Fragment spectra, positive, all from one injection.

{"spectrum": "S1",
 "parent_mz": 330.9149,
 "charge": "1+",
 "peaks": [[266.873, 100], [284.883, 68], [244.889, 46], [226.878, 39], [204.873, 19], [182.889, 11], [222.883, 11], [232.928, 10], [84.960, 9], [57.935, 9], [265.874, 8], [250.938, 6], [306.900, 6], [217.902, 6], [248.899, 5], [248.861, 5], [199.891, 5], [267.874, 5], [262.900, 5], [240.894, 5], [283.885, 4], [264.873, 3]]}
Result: Likely inorganic or metal-containing ion. It comes off at 6.3 min.

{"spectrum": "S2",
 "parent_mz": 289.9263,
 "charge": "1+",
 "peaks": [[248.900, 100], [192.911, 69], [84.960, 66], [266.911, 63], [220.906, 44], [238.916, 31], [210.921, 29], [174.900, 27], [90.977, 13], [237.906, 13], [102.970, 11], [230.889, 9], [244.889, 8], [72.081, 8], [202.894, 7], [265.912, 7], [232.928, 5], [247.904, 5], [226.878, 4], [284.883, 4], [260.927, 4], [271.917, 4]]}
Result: Likely inorganic or metal-containing ion. It comes off at 6.3 min.

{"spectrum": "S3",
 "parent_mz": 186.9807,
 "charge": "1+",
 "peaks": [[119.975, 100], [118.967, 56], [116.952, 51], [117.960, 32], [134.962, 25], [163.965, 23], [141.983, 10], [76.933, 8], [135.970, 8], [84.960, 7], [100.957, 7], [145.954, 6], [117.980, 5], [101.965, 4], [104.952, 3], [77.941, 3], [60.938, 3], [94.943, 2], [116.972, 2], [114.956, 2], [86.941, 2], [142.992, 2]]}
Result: Likely inorganic or metal-containing ion. It comes off at 6.3 min.

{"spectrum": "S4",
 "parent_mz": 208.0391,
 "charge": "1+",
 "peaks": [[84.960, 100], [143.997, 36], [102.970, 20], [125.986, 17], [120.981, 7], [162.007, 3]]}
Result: Likely calcium adduct ion: CaC7H10N3O2+. It comes off at 6.3 min.

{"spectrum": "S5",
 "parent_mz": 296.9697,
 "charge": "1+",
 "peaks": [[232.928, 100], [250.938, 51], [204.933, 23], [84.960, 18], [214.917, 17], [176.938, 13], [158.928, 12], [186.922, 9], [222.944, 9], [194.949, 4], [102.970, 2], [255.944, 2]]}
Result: Likely inorganic or metal-containing ion. It comes off at 6.3 min.

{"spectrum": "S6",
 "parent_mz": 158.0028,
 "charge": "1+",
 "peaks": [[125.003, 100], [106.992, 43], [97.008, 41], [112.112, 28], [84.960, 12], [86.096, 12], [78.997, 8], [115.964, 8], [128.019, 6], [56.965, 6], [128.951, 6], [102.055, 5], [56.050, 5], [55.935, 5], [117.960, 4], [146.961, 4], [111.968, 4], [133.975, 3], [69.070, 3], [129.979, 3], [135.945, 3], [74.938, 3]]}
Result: Not annotated. It comes off at 6.3 min.

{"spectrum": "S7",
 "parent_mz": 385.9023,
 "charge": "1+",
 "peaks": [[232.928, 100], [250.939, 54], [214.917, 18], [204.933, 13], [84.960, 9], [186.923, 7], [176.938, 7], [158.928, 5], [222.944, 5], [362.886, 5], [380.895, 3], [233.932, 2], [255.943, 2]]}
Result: Likely inorganic or metal-containing ion. It comes off at 6.4 min.

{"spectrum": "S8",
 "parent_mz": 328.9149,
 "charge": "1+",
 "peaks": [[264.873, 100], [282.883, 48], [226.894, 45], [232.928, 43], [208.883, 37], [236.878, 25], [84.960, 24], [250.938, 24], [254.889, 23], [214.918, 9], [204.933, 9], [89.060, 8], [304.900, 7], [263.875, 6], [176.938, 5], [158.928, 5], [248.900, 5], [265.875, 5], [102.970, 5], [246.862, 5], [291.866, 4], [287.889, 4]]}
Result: Likely inorganic or metal-containing ion. It comes off at 6.3 min.

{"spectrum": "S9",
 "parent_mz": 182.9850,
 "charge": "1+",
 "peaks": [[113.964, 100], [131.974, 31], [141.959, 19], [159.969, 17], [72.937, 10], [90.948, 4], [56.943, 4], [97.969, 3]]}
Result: Likely inorganic or metal-containing ion. It comes off at 6.4 min.

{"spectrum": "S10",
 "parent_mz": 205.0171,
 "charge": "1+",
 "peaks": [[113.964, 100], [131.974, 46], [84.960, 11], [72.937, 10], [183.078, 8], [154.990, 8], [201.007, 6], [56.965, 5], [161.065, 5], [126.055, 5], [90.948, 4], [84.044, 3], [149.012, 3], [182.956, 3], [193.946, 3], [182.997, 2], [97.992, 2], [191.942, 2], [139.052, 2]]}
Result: Likely inorganic or metal-containing ion. It comes off at 6.3 min.

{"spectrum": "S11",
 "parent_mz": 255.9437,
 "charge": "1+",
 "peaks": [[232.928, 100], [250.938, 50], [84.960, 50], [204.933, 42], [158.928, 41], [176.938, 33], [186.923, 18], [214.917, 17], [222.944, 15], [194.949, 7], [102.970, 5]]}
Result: Likely inorganic or metal-containing ion. It comes off at 6.3 min.

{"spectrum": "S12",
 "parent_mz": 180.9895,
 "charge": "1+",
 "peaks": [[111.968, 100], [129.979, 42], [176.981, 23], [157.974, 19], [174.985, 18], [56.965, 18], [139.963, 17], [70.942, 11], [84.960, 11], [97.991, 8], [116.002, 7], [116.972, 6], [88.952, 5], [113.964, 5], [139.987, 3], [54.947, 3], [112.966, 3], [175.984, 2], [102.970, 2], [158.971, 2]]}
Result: Likely inorganic or metal-containing ion. It comes off at 6.4 min.

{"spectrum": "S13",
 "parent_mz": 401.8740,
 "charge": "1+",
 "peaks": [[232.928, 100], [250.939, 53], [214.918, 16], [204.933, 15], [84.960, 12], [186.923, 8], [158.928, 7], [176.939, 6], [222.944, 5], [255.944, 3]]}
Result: Likely inorganic or metal-containing ion. It comes off at 6.3 min.

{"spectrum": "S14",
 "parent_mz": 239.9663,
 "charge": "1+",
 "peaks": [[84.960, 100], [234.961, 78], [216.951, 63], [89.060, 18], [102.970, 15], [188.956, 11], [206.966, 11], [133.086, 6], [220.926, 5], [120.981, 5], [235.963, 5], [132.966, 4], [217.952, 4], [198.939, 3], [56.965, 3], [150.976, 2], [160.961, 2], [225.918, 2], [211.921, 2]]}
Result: Likely inorganic or metal-containing ion. It comes off at 6.3 min.

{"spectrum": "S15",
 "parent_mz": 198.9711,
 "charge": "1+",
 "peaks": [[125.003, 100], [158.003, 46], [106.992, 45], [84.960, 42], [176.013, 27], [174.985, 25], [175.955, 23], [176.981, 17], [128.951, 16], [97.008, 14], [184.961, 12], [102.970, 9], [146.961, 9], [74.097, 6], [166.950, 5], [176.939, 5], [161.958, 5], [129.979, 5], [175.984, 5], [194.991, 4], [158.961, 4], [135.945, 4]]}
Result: Likely inorganic or metal-containing ion. This scan alone may not settle the call. It comes off at 6.4 min.

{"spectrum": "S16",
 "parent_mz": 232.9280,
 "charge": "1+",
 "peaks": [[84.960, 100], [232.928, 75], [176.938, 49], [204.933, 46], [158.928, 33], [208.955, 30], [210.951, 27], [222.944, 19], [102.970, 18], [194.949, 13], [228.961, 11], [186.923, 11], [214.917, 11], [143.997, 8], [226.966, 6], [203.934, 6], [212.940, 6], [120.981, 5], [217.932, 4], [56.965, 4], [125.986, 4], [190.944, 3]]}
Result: Likely inorganic or metal-containing ion. It comes off at 6.3 min.

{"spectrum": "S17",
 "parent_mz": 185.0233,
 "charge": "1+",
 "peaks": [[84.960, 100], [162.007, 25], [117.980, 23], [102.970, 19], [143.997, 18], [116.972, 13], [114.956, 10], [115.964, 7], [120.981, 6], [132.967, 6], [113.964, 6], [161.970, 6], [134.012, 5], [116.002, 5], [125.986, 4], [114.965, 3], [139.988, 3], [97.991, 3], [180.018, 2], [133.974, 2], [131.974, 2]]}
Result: Likely inorganic or metal-containing ion. It comes off at 6.3 min.

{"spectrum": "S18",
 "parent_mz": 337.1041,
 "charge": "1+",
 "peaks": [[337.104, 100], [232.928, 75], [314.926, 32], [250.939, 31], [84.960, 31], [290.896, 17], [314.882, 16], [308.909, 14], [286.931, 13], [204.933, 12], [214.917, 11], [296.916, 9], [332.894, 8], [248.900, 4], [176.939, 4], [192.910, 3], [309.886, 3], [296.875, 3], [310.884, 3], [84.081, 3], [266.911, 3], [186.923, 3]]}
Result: Composition C18H18NaO5+; not identified further. This ion alone may not settle the call. Some main peaks are unassigned, so the spectrum may be mixed. It comes off at 6.4 min.

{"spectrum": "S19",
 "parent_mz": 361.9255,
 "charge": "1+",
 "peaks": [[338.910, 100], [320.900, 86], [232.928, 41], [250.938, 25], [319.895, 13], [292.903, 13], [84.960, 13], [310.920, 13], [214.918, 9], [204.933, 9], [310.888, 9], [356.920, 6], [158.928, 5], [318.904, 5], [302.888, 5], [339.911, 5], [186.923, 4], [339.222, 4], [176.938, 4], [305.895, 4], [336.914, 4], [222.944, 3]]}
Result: Likely inorganic or metal-containing ion. It comes off at 6.4 min.

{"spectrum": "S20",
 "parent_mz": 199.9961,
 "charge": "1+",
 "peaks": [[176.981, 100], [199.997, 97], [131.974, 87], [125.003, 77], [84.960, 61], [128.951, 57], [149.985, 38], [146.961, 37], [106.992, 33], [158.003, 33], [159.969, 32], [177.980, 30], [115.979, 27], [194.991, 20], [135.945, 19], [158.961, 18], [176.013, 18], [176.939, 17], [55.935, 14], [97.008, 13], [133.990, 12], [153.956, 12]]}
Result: Likely inorganic or metal-containing ion. This scan alone may not settle the call. It comes off at 6.4 min.

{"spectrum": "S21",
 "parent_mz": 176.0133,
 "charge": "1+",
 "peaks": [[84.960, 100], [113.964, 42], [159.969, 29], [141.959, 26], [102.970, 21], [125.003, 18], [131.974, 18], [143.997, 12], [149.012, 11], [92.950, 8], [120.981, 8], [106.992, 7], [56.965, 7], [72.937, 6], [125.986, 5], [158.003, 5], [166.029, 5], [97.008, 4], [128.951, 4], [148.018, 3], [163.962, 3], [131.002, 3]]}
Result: Likely inorganic or metal-containing ion. It comes off at 6.5 min.

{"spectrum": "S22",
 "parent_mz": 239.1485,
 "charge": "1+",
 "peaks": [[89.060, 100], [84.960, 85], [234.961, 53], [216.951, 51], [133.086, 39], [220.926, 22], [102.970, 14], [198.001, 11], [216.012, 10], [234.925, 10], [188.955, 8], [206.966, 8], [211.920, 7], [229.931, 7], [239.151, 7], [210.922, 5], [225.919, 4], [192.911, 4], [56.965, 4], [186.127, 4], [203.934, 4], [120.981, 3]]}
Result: Likely pentaethylene glycol, OCCOCCOCCOCCOCCO (C10H22O6, [M+H]+). Some main peaks are unassigned, so the spectrum may be mixed. It comes off at 6.4 min.

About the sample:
Instrument: Q Exactive
Study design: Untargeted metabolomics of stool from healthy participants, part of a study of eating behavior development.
Run type: blank
Method: C18 RP-UHPLC, Q Exactive, positive mode
Study: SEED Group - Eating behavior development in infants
